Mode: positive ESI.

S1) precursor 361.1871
strong (>30%): 315.1812 [C17H23N4O2+ (loss of CH2O2)] 361.1872 [C18H25N4O4+ precursor]
medium (5-30%): 86.0964 [C5H12N+] 300.1697 [C17H22N3O2+ (loss of CH3NO2)]
weak (<5%): 70.0655 [C4H8N+] 72.0812 [C4H10N+] 74.9923 84.0809 [C5H10N+] 116.0707 120.0808 [C8H10N+] 270.1886 287.1620 317.1956
-> Tentative composition C18H25N4O4+. Estimated probability 0.66. Eluted at 150 s.

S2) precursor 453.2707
strong (>30%): 84.0808 [C5H10N+] 130.0862 [C6H12NO2+] 147.1127 [C6H15N2O2+]
medium (5-30%): 146.1650 [C7H20N3+]
weak (<5%): 70.0653 72.0809 86.0965 108.0449 129.1020 [C6H13N2O+] 129.1384 164.0706 199.9757 214.1796 283.0598
-> Tentative composition C22H37N4O6+. This ion alone may not settle the call. Estimated probability 0.88. Eluted at 154 s.

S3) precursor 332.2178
strong (>30%): 86.0965 [C5H12N+] 173.1284 [C8H17N2O2+ (loss of C7H13NO3)]
medium (5-30%): 147.0807 [C10H11O+ (loss of C5H19N3O4)] 201.1232 [C9H17N2O3+ (loss of C6H13NO2)]
weak (<5%): 60.0449 70.0655 87.0552 107.0856 120.0804 128.1071 132.1020 149.0595 [C9H9O2+ (loss of C6H21N3O3)] 297.2199 313.2132
-> [M+H]+ of C15H29N3O5; a weak lead is Ser-Ile-Leu, CCC(C)C(NC(=O)C(N)CO)C(=O)NC(CC(C)C)C(=O)O or something close to it. Likely class: Carboxylic acids and derivatives. Estimated probability 0.51. Eluted at 155 s.
Chance of each structure for C15H29N3O5 [M+H]+: Ser-Ile-Ile, CCC(C)C(NC(=O)C(NC(=O)C(N)CO)C(C)CC)C(=O)O, p=0.16; Ser-Ile-Leu, CCC(C)C(NC(=O)C(N)CO)C(=O)NC(CC(C)C)C(=O)O, p=0.10; Ser-Leu-Leu, CC(C)CC(NC(=O)C(CC(C)C)NC(=O)C(N)CO)C(=O)O, p=0.04; Ser-Leu-Ile, CCC(C)C(NC(=O)C(CC(C)C)NC(=O)C(N)CO)C(=O)O, p=0.04; other, p=0.66

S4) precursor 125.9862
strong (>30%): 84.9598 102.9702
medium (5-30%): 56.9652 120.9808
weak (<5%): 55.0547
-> Probably not a sample metabolite as such: calcium adduct ion, CaC3H4NO2+. Estimated probability 0.65. Eluted at 155 s.

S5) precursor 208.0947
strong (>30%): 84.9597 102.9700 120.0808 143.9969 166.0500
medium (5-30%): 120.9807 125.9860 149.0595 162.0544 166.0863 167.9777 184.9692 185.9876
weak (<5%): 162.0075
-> Tentative composition C9H15NNaO3+. This ion alone may not settle the call. Some main peaks are unassigned, so the spectrum may be mixed. Eluted at 155 s.

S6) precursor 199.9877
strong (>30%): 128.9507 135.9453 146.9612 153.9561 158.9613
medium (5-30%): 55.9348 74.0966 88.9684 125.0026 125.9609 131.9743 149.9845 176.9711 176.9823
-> Likely inorganic or metal-containing ion. Estimated probability 0.80. Eluted at 156 s.

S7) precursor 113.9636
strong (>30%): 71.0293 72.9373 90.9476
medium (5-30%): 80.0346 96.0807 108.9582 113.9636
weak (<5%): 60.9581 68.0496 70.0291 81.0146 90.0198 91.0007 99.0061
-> Probably not a sample metabolite as such: iron adduct ion, FeC2H4NO+. Estimated probability 0.97. Eluted at 156 s.

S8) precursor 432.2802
strong (>30%): 89.0597 [C4H9O2+ (piece *CCOCCO)] 133.0858 [C6H13O3+ (piece *CCOCCOCCO)]
medium (5-30%): 177.1121 [C8H17O4+ (piece *CCOCCOCCOCCO)] 415.2531 [C18H39O10+ (loss of NH3)]
weak (<5%): 86.0965 87.0439 [C4H7O2+] 90.0627 107.0701 131.0702 134.0892 221.1375 283.1743 327.2003 416.2568
-> [M+NH4]+ of C18H38O10, probably Nonaethylene glycol, OCCOCCOCCOCCOCCOCCOCCOCCOCCO. Likely class: Organooxygen compounds. Estimated probability 0.76. Eluted at 157 s.
Chance of each structure for C18H38O10 [M+NH4]+: Nonaethylene glycol, OCCOCCOCCOCCOCCOCCOCCOCCOCCO, p=0.76; other, p=0.24

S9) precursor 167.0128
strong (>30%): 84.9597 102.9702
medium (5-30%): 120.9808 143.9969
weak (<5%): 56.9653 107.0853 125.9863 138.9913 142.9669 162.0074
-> Likely inorganic or metal-containing ion. Estimated probability 0.80. Eluted at 157 s.

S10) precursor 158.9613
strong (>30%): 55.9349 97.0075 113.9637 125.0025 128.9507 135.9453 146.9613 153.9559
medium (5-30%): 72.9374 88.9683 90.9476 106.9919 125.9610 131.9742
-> Likely inorganic or metal-containing ion. Estimated probability 0.80. Eluted at 157 s.

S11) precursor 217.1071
strong (>30%): 111.0440 [C6H7O2+ (loss of C4H10O3)] 129.0546 [C6H9O3+ (loss of C4H8O2)] 155.0701 [C8H11O3+ (loss of C2H6O2)] 173.0808 [C8H13O4+ (loss of C2H4O)] 176.9721 217.1065 [C10H17O5+ precursor]
medium (5-30%): 55.0547 [C4H7+ (loss of C6H10O5)] 83.0493 [C5H7O+ (loss of C5H10O4)] 89.0598 [C4H9O2+ (loss of C6H8O3)] 101.0598 [C5H9O2+ (loss of C5H8O3)] 128.9500 194.9819 199.0966 [C10H15O4+ (loss of H2O)]
weak (<5%): 194.9435
-> [M+H]+ of C10H16O5; best candidate, uncertain: Lactone G (AA-DEG), O=C1CCCCC(=O)OCCOCCO1. Estimated probability 0.61. Eluted at 158 s.
Chance of each structure for C10H16O5 [M+H]+: Lactone G (AA-DEG), O=C1CCCCC(=O)OCCOCCO1, p=0.61; other, p=0.39

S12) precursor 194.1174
strong (>30%): 135.0440 [C8H7O2+ (loss of C3H9N)] 194.1175 [C11H16NO2+ precursor]
medium (5-30%): 58.0656 [C3H8N+ (loss of C8H8O2)] 105.0699 [C8H9+ (loss of C3H7NO2)] 133.0647 [C9H9O+ (loss of C2H7NO)] 161.0596
weak (<5%): 55.0547 [C4H7+ (loss of C7H9NO2)] 83.0855 [C6H11+ (loss of C5H5NO2)] 124.1122 [C8H14N+ (loss of C3H2O2)] 138.1279 [C9H16N+ (loss of C2O2)] 152.1073 162.0625 166.1225 170.9729
-> Tentative composition C11H16NO2+. Estimated probability 0.78. Eluted at 158 s.

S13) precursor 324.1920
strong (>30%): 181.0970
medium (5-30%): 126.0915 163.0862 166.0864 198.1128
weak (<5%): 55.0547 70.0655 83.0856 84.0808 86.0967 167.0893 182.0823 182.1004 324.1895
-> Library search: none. Candidate ion formulas, none certain: C16H26N3O4+ (score 0.87, explains 84%). The first would be C16H25N3O4 as [M+H]+. If C16H26N3O4+: main product ions: 198.1128 C10H16NO3+, 181.0970 C9H13N2O2+, 166.0864 C9H12NO2+, 163.0862 C9H11N2O+, 126.0915 C7H12NO+, 83.0856 C6H11+. Eluted at 158 s.

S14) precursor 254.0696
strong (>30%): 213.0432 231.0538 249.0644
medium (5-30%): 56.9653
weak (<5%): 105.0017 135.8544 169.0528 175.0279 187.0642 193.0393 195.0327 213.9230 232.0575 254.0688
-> Likely metal adduct ion. Estimated probability 0.73. Eluted at 159 s.

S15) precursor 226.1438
strong (>30%): 194.1174 [C11H16NO2+ (loss of CH4O)]
medium (5-30%): 55.0547 [C4H7+ (loss of C8H13NO3)] 83.0856 [C6H11+ (loss of C6H9NO3)] 84.9598 98.0601 [C5H8NO+ (loss of C7H12O2)] 124.1119 [C8H14N+ (loss of C4H6O3)] 126.0912 [C7H12NO+ (loss of C5H8O2)] 138.1274 [C9H16N+ (loss of C3H4O3)] 143.9966 152.1068 [C9H14NO+ (loss of C3H6O2)] 162.0072 166.1228 [C10H16NO+ (loss of C2H4O2)] 186.0433 195.0491
-> C12H20NO3+; most likely C12H19NO3 as [M+H]+. No structure assigned. Estimated probability 0.84. Eluted at 159 s.

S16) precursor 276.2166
strong (>30%): 258.2066 [C14H28NO3+ (loss of H2O)] 276.2163 [C14H30NO4+ precursor]
medium (5-30%): 54.0126 55.0546 [C4H7+] 72.0245 81.0699 [C6H9+ (loss of C8H21NO4)] 84.0810 [C5H10N+ (loss of C9H20O4)] 99.9863 133.0652 [C9H9O+ (loss of C5H21NO3)] 135.0792 161.8361
-> Tentative composition C14H30NO4+. Estimated probability 0.71. Eluted at 160 s.
Chance of each structure for C14H29NO4 [M+H]+: 2-(hydroxymethyl)-1-octylpiperidine-3,4,5-triol, CCCCCCCCN1CC(O)C(O)C(O)C1CO, p=0.09; CCCCCCCCC(O)C1NC(CO)C(O)C1O, p=0.06; CCCCCCC(O)C(O)CCCCC(O)C(N)=O (in silico), p=0.06; other, p=0.79

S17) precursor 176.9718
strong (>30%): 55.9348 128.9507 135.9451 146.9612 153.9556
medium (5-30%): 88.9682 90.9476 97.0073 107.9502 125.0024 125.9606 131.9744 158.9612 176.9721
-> Likely inorganic or metal-containing ion. Estimated probability 0.80. Eluted at 160 s.

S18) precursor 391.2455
strong (>30%): 149.0233 [C8H5O3+] 391.2451 [C21H36NaO5+ precursor]
medium (5-30%): 57.0702 [C4H9+] 71.0858 [C5H11+] 86.0966 167.0338 [C8H7O4+]
weak (<5%): 55.0066 70.0656 72.0812 150.0268 167.0469
-> Tentative composition C21H36NaO5+. The call may need more than this one scan. Estimated probability 0.57. Eluted at 160 s.
Chance of each structure for C21H36O5 [M+Na]+: 1,2r-diacetoxy-4r-hydroxy-n-heptadeca-16-yne, C#CCCCCCCCCCCCC(O)CC(COC(C)=O)OC(C)=O, p=0.05; [(2R,4R)-2-acetyloxy-1-hydroxyheptadec-16-yn-4-yl] acetate, C#CCCCCCCCCCCCC(CC(CO)OC(C)=O)OC(C)=O, p=0.05; other, p=0.90

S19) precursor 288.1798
strong (>30%): 128.0704 [C6H10NO2+ (loss of C8H16O3)] 156.0655 [C7H10NO3+ (loss of C7H16O2)] 174.0760 [C7H12NO4+ (loss of C7H14O)]
medium (5-30%): 90.9765 101.0597 [C5H9O2+ (loss of C9H17NO3)] 243.0859 288.1798 [C14H26NO5+ precursor]
weak (<5%): 81.0699 86.0963 126.0916 [C7H12NO+ (loss of C7H14O4)] 237.9086 244.0889 253.1939 255.9186
-> C14H26NO5+; most likely C14H25NO5 as [M+H]+. No structure assigned. Likely class: Carboxylic acids and derivatives. Estimated probability 0.89. Eluted at 160 s.

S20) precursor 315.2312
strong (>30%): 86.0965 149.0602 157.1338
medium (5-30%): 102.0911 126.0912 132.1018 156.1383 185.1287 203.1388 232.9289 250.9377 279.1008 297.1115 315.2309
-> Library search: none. No formula scored well. Fragments with one fitting formula: 86.0965 C5H12N+. Eluted at 161 s.

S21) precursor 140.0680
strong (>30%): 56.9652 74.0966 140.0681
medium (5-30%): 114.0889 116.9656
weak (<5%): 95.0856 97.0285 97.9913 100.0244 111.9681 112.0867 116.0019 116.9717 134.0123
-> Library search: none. No formula scored well. Eluted at 162 s.

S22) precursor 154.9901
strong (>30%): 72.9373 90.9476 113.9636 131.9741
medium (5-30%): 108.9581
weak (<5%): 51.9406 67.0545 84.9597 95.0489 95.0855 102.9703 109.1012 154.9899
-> Likely inorganic or metal-containing ion. Estimated probability 0.80. Eluted at 162 s.

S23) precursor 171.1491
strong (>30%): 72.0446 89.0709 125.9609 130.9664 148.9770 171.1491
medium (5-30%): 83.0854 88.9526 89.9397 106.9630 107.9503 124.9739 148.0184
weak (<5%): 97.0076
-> Tentative composition C9H19N2O+. Some main peaks are unassigned, so the spectrum may be mixed. Eluted at 162 s.

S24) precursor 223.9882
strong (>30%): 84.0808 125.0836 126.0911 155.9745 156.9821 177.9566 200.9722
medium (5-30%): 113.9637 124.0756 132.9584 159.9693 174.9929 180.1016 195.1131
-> Likely inorganic or metal-containing ion. Estimated probability 0.80. Eluted at 164 s.

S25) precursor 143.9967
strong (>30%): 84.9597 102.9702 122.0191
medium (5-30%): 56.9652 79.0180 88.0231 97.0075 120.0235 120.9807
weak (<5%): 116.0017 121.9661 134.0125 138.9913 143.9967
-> Likely inorganic or metal-containing ion. This scan alone may not settle the call. Estimated probability 0.78. Eluted at 164 s.

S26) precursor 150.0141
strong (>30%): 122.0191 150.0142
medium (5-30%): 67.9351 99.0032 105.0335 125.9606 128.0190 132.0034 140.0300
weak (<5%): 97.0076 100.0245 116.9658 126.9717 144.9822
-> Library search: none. No formula scored well. Losses from the precursor: H2O to 132.0034, CO to 122.0191. Eluted at 164 s.

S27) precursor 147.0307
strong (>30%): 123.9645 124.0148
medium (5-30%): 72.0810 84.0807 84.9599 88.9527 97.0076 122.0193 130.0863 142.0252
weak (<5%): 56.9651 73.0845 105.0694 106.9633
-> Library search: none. No formula scored well. Eluted at 165 s.

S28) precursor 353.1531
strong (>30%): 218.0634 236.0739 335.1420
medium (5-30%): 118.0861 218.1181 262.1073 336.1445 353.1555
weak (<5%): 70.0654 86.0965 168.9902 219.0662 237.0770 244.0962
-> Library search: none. Candidate ion formulas, none certain: C17H25N2O4S+ (score 0.56, explains 85%). The first would be C17H24N2O4S as [M+H]+. If C17H25N2O4S+: fragments: 335.1420 C17H23N2O3S+, 262.1073 C14H16NO4+, 244.0962 C14H14NO3+, 236.0739 C12H14NO2S+, 218.1181 C13H16NO2+, 218.0634 C12H12NOS+, 118.0861 C5H12NO2+. Losses from the precursor: H2O to 335.1420. Eluted at 165 s.

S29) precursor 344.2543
strong (>30%): 72.0810 [C4H10N+] 86.0965 [C5H12N+] 185.1647 [C10H21N2O+ (loss of C7H13NO3)]
medium (5-30%): 213.1599 [C11H21N2O2+ (loss of C6H13NO2)] 245.1859 [C12H25N2O3+ (loss of C5H9NO)]
weak (<5%): 69.0700 70.0656 84.0808 129.1022 163.0757 186.1678 213.9445 229.1198
-> [M+H]+ of C17H33N3O4; a weak lead is Val-Leu-Ile, CCC(C)C(NC(=O)C(CC(C)C)NC(=O)C(N)C(C)C)C(=O)O or something close to it. Likely class: Polypeptides. Estimated probability 0.52. Eluted at 165 s.
Chance of each structure for C17H33N3O4 [M+H]+: Val-Ile-Ile, CCC(C)C(NC(=O)C(NC(=O)C(N)C(C)C)C(C)CC)C(=O)O, p=0.06; Val-Ile-Leu, CCC(C)C(NC(=O)C(N)C(C)C)C(=O)NC(CC(C)C)C(=O)O, p=0.04; Val-Leu-Ile, CCC(C)C(NC(=O)C(CC(C)C)NC(=O)C(N)C(C)C)C(=O)O, p=0.03; other, p=0.87

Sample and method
Sample origin: Rattus norvegicus
MS platform: maXis
Method: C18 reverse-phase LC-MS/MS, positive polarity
Material: feces
Project: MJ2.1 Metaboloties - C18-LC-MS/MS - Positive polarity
Keywords: MJ2.1 metabolites
Accession: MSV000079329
